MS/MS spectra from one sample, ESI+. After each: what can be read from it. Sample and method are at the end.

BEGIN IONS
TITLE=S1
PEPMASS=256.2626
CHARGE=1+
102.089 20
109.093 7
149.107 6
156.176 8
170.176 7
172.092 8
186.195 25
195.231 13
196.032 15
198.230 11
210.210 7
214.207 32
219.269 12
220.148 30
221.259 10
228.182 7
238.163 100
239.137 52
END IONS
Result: Ion formula probably C16H34NO+. Observed at 2304 s.

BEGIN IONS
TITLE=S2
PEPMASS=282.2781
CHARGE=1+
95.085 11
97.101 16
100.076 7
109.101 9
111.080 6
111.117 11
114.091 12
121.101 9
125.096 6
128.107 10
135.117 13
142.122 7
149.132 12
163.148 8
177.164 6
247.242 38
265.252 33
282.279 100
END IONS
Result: A weak lead: FA 18:1 amide, C18H35NO, [M+H]+. Observed at 2317 s.
Fragment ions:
- 282.279: precursor
- 265.252: C18H33O+ (loss of NH3)
- 247.242: C18H31+ (loss of H2O + NH3)
- 149.132: C11H17+
- 142.122: C8H16NO+
- 135.117: C10H15+
- 128.107: C7H14NO+
- 125.096: C8H13O+
- 121.101: C9H13+
- 114.091: C6H12NO+
- 111.117: C8H15+
- 111.080: C7H11O+
- 109.101: C8H13+
- 100.076: C5H10NO+
- 97.101: C7H13+
- 95.085: C7H11+

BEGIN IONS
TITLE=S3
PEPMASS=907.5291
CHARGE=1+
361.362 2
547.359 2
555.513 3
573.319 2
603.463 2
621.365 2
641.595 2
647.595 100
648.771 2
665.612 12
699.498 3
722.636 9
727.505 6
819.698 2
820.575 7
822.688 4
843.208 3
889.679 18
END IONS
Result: Ion formula probably C49H80O13P+. A better scan would help confirm this. Some main peaks are unassigned, so the spectrum may be mixed. Observed at 2312 s.

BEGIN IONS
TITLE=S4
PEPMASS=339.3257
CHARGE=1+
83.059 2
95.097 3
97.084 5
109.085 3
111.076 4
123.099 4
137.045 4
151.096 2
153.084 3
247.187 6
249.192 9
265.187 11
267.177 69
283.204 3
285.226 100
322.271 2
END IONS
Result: Ion formula C22H43O2+; adduct and structure open. A better scan would help confirm this. Some main peaks are unassigned, so the spectrum may be mixed. Observed at 2350 s.

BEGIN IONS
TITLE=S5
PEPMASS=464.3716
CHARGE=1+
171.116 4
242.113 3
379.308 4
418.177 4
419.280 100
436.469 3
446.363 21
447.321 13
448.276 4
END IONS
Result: Ion formula C28H50NO4+; adduct and structure open. A better scan would help confirm this. Some main peaks are unassigned, so the spectrum may be mixed. Observed at 2337 s.

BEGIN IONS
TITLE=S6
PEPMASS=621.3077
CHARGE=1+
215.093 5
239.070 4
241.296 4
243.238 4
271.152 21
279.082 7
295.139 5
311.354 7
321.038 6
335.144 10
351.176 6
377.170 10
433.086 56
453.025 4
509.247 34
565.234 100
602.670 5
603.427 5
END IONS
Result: Ion formula C33H51O7P2+; adduct and structure open. A better scan would help confirm this. Observed at 2290 s.

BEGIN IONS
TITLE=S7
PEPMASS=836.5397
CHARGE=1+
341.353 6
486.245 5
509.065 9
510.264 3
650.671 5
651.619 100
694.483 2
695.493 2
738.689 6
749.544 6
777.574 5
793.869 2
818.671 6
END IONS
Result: Ion formula probably C46H79NO10P+. A better scan would help confirm this. Some main peaks are unassigned, so the spectrum may be mixed. Observed at 2306 s.

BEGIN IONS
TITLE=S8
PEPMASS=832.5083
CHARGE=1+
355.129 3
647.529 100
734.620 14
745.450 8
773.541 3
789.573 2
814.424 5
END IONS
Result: Ion formula C46H75NO10P+; adduct and structure open. A better scan would help confirm this. Observed at 2331 s.

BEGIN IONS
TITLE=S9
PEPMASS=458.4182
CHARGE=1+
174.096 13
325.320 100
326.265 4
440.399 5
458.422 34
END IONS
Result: Ion formula C27H56NO4+; adduct and structure open. A better scan would help confirm this. Observed at 2344 s.

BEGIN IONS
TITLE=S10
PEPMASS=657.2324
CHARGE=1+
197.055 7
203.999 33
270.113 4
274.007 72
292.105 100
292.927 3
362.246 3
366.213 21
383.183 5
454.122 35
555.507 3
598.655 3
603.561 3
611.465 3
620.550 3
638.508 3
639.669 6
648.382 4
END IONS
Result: Ion formula probably C25H41N2O18+. Likely class: Organooxygen compounds. Observed at 2319 s.
Fragment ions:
- 383.183: C23H27O5+
- 292.105: C14H16N2O5+•
- 274.007: C8H6N2O9+•
- 270.113: C16H16NO3+
- 197.055: C8H9N2O4+

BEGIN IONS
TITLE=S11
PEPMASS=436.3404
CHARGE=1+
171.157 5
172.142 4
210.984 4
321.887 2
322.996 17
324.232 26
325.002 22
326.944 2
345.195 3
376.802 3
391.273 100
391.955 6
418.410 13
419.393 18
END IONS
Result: Ion formula probably C26H46NO4+. A better scan would help confirm this. Observed at 2334 s.

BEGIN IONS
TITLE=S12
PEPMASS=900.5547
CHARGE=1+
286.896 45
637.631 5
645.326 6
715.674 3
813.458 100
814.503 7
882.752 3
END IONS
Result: A weak lead: PI 38:6, C47H79O13P, [M+NH4]+. Another ion of the same compound would help confirm this. Observed at 2360 s.
Fragment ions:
- 814.503: C46H73NO9P+ (loss of CH10O4)
- 813.458: C42H70O13P+ (loss of C5H13N)

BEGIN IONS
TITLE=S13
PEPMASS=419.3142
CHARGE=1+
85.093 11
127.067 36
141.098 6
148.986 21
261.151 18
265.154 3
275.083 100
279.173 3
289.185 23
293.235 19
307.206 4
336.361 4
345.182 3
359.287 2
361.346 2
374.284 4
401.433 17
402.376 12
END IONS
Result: Ion formula C26H43O4+; adduct and structure open. A better scan would help confirm this. Some main peaks are unassigned, so the spectrum may be mixed. Observed at 2323 s.

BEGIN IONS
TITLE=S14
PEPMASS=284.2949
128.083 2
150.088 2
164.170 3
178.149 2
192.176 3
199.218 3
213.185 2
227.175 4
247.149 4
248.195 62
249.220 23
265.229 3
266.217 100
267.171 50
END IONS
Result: Ion formula probably C18H38NO+. A better scan would help confirm this. Some main peaks are unassigned, so the spectrum may be mixed. Observed at 2350 s.

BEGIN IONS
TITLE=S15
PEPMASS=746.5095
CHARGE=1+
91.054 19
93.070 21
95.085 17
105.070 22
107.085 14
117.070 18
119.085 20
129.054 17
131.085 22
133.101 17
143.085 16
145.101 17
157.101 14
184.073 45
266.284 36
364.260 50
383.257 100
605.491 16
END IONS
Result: Ion formula probably C43H73NO7P+. Observed at 2309 s.
Fragment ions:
- 605.491: C41H65O3+
- 383.257: C25H35O3+
- 364.260: C18H39NO4P+
- 266.284: C18H36N+
- 184.073: C5H15NO4P+
- 157.101: C12H13+
- 145.101: C11H13+
- 143.085: C11H11+
- 133.101: C10H13+
- 131.085: C10H11+
- 129.054: C6H9O3+
- 119.085: C9H11+
- 117.070: C9H9+
- 107.085: C8H11+
- 105.070: C8H9+
- 95.085: C7H11+
- 93.070: C7H9+
- 91.054: C7H7+

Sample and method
Species: Mus musculus
Instrument: LTQ Orbitrap Velos
Run details: material: brain cortex; method: LC-MS/MS lipidomics, positive mode, C18 150 mm; strain: C57BL/6J; time: 6 days; extract: MPLEx chloroform/methanol, lipid phase; treatment: wild-type West Nile virus
Project: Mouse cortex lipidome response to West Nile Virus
Tags: omics, lipidomics, WNV
Repository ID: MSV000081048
